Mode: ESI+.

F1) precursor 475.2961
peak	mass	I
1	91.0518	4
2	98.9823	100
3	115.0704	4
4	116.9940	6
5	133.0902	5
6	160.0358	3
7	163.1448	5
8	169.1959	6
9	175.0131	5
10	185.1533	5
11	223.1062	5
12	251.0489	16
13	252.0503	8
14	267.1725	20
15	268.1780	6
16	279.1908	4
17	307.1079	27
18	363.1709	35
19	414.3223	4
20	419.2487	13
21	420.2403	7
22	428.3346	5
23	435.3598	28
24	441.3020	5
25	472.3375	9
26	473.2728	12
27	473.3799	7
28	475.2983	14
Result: Ion formula probably C28H44O4P+. This scan alone may not settle the call. Some main peaks are unassigned, so the spectrum may be mixed. RT 9.1 min.

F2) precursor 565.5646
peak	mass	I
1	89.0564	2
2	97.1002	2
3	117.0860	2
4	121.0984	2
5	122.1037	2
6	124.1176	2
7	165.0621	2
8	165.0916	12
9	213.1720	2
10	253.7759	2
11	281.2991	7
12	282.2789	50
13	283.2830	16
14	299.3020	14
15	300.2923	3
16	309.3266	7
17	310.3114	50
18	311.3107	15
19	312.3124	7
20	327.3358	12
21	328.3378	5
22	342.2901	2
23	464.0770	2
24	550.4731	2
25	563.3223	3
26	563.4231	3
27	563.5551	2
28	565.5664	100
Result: Tentatively N-[2-(hexadecanoylamino)ethyl]octadecanamide, CCCCCCCCCCCCCCCCCC(=O)NCCNC(=O)CCCCCCCCCCCCCCC or a related isomer (C36H72N2O2, [M+H]+). This scan alone may not settle the call. RT 9.2 min.
Peak assignments: 565.5664 C36H73N2O2+ (precursor) | 327.3358 C20H43N2O+ | 310.3114 C20H40NO+ | 309.3266 C20H41N2+ | 282.2789 C18H36NO+ | 165.0916 C10H13O2+ | 97.1002 C7H13+
Chance of each structure for C36H72N2O2 [M+H]+: N-[2-(hexadecanoylamino)ethyl]octadecanamide, CCCCCCCCCCCCCCCCCC(=O)NCCNC(=O)CCCCCCCCCCCCCCC (69%) | something else (31%)

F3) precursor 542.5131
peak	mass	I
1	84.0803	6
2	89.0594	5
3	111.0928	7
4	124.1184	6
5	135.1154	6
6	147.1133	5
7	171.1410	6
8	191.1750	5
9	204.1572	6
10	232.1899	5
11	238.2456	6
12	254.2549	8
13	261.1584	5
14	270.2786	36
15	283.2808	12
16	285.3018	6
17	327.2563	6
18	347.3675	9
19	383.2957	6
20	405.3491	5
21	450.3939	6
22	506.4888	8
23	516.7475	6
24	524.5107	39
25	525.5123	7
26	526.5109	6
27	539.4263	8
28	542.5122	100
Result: Ion formula probably C33H68NO4+. RT 9.2 min.

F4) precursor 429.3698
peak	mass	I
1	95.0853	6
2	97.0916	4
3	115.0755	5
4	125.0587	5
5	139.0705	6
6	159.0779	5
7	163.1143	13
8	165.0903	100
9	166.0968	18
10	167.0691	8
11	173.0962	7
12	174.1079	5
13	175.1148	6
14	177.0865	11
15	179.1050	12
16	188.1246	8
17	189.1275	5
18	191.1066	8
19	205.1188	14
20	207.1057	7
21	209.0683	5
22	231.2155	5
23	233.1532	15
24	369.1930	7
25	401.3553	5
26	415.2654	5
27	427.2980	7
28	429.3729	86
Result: The ion is C29H49O2+. This scan alone may not settle the call. RT 9.2 min.
Peak assignments: 429.3729 C29H49O2+ (precursor) | 233.1532 C15H21O2+ | 191.1066 C12H15O2+ | 189.1275 C13H17O+ | 173.0962 C12H13O+ | 165.0903 C10H13O2+ | 125.0587 C7H9O2+ | 115.0755 C6H11O2+ | 95.0853 C7H11+

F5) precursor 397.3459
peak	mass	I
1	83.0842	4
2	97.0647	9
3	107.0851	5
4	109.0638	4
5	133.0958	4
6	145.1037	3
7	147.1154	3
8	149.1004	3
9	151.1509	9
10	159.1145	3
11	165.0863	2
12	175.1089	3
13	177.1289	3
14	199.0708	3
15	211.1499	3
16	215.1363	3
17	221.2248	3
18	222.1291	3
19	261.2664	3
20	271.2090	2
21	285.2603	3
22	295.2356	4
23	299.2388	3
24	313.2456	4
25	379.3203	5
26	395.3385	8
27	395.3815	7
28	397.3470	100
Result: Ion formula probably C28H45O+. RT 9.2 min.

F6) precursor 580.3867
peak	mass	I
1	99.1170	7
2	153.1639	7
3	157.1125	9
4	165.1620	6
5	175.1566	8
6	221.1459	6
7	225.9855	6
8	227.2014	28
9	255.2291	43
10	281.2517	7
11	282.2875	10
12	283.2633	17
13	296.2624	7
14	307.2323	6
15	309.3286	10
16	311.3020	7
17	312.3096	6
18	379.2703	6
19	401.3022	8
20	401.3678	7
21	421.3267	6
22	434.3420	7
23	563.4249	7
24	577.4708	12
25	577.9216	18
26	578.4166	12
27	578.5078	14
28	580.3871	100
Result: By mass alone: 153.1639 C11H21+, 99.1170 C7H15+. RT 9.2 min.

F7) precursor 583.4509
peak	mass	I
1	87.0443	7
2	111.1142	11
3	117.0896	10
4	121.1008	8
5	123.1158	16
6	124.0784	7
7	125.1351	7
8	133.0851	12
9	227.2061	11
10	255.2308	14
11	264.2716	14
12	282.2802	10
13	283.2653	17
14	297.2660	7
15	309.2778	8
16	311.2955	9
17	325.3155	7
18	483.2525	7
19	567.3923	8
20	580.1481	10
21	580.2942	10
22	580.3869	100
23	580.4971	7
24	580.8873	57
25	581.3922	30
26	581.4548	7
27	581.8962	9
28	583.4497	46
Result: By mass alone: 123.1158 C9H15+, 121.1008 C9H13+, 87.0443 C4H7O2+. RT 9.2 min.

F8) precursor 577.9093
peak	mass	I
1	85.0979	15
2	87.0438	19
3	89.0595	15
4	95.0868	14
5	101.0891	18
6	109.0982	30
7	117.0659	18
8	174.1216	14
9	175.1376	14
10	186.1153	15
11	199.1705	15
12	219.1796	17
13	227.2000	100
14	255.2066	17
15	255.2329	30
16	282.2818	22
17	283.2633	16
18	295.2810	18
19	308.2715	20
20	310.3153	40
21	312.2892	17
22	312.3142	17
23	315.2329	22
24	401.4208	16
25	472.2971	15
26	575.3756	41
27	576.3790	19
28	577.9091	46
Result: By mass alone: 89.0595 C4H9O2+, 87.0438 C4H7O2+. RT 9.2 min.

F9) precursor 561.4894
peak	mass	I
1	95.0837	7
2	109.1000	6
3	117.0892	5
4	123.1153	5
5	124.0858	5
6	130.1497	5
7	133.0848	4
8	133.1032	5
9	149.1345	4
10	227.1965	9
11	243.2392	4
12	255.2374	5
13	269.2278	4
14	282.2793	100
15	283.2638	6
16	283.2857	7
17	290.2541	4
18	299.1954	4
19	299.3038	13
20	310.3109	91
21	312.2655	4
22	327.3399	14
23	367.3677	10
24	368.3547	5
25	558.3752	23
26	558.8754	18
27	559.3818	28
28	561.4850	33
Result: Ion formula probably C36H65O4+. This spectrum alone may not be enough to confirm it. Some main peaks are unassigned, so the spectrum may be mixed. RT 9.3 min.

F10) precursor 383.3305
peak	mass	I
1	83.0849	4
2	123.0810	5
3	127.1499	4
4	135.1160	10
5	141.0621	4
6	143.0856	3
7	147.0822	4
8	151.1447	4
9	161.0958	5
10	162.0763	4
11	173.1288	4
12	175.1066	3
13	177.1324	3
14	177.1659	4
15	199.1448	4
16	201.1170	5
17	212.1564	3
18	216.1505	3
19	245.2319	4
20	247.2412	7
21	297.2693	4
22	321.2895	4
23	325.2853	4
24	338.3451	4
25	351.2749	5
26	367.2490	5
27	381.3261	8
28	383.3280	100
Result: Ion formula probably C27H43O+. RT 9.3 min.

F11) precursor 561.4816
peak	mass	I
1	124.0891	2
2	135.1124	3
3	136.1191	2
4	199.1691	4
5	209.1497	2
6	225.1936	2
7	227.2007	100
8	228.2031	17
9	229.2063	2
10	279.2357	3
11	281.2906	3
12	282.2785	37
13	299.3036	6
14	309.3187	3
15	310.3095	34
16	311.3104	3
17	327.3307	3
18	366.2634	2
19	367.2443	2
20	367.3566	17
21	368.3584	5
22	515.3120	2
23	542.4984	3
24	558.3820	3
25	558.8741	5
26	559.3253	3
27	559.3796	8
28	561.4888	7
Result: Ion formula probably C34H66NaO4+. This ion alone may not settle the call. RT 9.3 min.
Peak assignments: 561.4888 C34H66NaO4+ (precursor) | 367.3566 C24H47O2+ | 227.2007 C14H27O2+

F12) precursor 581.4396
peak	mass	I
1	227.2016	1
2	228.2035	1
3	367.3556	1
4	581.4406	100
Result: Ion formula probably C32H62NaO7+. This ion alone may not settle the call. RT 9.3 min.

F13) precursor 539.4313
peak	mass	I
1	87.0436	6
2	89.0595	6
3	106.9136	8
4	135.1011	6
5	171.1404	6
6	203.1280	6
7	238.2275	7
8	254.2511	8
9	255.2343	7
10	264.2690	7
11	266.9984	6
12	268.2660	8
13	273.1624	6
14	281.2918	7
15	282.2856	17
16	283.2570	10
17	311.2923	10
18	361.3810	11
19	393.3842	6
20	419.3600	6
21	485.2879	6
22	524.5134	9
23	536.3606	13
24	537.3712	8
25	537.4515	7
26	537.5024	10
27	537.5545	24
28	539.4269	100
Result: By mass alone: 135.1011 C6H15O3+, 89.0595 C4H9O2+, 87.0436 C4H7O2+. Possible markers: 89.0595 (polyethylene glycol unit). RT 9.3 min.

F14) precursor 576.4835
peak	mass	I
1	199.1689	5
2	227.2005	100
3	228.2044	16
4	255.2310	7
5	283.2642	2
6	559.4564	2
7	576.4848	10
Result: Tentatively CCCCCCCCCCCC(=O)OCCOCCOCCOCCOC(=O)CCCCCCCCCCC or a related isomer (C32H62O7, [M+NH4]+). RT 9.3 min.
Peak assignments: 576.4848 C32H66NO7+ (precursor) | 255.2310 C16H31O2+ | 227.2005 C14H27O2+ | 199.1689 C12H23O2+
Chance of each structure for C32H62O7 [M+NH4]+: CCCCCCCCCCCC(=O)OCCOCCOCCOCCOC(=O)CCCCCCCCCCC (66%) | something else (34%)

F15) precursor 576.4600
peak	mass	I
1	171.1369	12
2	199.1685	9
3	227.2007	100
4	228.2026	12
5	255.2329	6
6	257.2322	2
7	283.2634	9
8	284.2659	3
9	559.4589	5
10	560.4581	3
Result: Candidate ion formulas, none certain: C35H62NO5+ (score 0.38, explains 60%). RT 9.4 min.

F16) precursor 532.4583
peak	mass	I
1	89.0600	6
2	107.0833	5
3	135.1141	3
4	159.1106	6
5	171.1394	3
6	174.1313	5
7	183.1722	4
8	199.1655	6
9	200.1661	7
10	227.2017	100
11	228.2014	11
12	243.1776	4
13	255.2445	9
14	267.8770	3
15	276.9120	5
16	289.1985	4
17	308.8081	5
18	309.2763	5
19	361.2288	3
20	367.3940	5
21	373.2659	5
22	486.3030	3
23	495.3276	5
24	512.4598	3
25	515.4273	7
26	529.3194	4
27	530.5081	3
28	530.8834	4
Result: Ion formula probably C30H62NO6+. This scan alone may not settle the call. RT 9.4 min.

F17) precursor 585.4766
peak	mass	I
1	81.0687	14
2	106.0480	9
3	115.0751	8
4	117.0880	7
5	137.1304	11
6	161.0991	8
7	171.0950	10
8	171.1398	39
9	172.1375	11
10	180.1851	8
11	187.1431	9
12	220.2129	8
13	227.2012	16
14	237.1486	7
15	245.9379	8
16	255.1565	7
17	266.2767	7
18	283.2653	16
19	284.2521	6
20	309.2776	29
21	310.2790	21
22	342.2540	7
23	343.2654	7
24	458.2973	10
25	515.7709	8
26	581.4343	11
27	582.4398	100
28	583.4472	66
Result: Not annotated. RT 9.4 min.

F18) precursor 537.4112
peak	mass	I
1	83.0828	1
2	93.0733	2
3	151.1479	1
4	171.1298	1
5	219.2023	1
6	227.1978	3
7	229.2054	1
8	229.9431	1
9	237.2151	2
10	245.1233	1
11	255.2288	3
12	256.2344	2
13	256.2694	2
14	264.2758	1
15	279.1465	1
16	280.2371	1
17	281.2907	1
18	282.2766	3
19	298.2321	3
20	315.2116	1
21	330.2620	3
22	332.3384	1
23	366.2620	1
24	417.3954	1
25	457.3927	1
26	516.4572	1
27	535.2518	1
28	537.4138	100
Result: Ion formula probably C30H58NaO6+. This ion alone may not settle the call. RT 9.4 min.

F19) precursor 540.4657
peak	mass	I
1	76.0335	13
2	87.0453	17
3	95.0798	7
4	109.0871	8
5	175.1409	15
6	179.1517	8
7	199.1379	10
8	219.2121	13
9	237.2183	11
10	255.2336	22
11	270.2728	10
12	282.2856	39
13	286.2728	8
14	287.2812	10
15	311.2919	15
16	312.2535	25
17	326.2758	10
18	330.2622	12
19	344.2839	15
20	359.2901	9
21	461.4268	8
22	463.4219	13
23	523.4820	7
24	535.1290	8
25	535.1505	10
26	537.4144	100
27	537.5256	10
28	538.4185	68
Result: Ion formula probably C32H62NO5+. This scan alone may not settle the call. Some main peaks are unassigned, so the spectrum may be mixed. RT 9.4 min.

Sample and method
Sample origin: Homo sapiens
Mass spectrometer: maXis
Preparation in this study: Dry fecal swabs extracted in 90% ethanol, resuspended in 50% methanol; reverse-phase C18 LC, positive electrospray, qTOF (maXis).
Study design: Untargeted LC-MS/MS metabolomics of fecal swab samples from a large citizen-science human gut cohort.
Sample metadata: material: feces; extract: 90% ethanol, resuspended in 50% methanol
Title: AmericanGut3K dataset
Tags: Fecal
